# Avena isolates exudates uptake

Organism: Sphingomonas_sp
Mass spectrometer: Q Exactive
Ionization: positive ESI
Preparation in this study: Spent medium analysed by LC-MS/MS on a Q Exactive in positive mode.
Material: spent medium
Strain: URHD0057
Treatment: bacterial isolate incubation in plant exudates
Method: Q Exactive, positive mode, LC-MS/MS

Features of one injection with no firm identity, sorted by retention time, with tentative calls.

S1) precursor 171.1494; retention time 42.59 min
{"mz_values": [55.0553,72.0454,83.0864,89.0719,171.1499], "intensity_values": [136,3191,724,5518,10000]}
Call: Low-mass fragments fit 89.0719 C3H9N2O+, 83.0864 C6H11+, 72.0454 C3H6NO+.

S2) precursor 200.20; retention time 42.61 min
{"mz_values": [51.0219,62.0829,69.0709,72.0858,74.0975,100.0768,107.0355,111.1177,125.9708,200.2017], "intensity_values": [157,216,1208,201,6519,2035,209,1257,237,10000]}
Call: Low-mass fragments fit 111.1177 C8H15+, 100.0768 C5H10NO+, 74.0975 C4H12N+, 69.0709 C5H9+.

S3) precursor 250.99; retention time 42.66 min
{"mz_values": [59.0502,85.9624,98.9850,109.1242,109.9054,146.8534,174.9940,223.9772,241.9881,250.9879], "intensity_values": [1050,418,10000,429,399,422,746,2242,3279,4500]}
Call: Reads as inorganic or metal-containing ion.

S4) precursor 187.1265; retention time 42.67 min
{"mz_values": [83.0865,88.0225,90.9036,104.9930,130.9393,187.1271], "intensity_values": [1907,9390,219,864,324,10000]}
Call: Low-mass fragments fit 83.0865 C6H11+.

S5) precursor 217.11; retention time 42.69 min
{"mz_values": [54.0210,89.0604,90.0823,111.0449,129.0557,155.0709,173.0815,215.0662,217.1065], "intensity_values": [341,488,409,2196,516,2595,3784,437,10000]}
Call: Low-mass fragments fit 129.0557 C6H9O3+.

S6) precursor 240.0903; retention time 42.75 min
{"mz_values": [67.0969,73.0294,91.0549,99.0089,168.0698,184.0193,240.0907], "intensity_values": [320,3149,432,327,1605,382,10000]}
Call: Low-mass fragments fit 91.0549 C7H7+, 73.0294 C3H5O2+.

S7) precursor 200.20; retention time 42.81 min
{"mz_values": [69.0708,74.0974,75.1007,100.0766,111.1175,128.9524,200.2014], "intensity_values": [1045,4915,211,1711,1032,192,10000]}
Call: Low-mass fragments fit 111.1175 C8H15+, 100.0766 C5H10NO+, 74.0974 C4H12N+, 69.0708 C5H9+.

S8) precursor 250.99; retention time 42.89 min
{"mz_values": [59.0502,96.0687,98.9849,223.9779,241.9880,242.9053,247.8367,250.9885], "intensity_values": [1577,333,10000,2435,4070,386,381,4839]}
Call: Reads as inorganic or metal-containing ion.

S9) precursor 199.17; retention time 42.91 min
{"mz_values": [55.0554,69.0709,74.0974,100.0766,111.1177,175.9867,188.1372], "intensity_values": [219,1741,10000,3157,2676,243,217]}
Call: Low-mass fragments fit 111.1177 C8H15+, 69.0709 C5H9+.

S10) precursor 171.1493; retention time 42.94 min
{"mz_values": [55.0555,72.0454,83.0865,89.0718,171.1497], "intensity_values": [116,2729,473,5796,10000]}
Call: Low-mass fragments fit 89.0718 C3H9N2O+, 83.0865 C6H11+, 72.0454 C3H6NO+.

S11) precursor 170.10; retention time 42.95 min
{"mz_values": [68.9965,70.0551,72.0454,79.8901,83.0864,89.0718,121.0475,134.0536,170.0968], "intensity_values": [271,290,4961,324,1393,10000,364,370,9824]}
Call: Low-mass fragments fit 83.0864 C6H11+.

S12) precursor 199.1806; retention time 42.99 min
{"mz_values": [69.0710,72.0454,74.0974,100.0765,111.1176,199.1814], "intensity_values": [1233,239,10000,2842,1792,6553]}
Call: Low-mass fragments fit 111.1176 C8H15+, 100.0765 C5H10NO+, 74.0974 C4H12N+.

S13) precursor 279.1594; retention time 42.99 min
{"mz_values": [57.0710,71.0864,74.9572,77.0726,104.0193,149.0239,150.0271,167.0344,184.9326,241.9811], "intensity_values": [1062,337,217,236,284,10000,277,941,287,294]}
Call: Unassigned.
